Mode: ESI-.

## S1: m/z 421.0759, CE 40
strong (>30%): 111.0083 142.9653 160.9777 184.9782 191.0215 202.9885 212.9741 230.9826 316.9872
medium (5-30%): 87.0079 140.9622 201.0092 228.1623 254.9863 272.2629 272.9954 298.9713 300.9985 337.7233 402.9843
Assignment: Unassigned. The spectrum may be mixed. Eluted at 2.2 min.

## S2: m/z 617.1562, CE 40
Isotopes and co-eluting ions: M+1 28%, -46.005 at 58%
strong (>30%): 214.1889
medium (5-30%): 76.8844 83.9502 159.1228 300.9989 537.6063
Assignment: Not annotated. Eluted at 2.2 min.

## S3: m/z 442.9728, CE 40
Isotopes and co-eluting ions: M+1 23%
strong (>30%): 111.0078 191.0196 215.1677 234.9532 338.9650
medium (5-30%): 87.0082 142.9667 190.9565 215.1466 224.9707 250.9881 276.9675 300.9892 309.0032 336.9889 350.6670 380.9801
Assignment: Unassigned. Eluted at 2.2 min.

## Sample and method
Source: Triticum aestivum
Mass spectrometer: Thermo Q Exactive HF-X Orbitrap
Extract: 80% methanol
Strain: Zhengmai 7698
Method: negative polarity, C18
Material: grain
Run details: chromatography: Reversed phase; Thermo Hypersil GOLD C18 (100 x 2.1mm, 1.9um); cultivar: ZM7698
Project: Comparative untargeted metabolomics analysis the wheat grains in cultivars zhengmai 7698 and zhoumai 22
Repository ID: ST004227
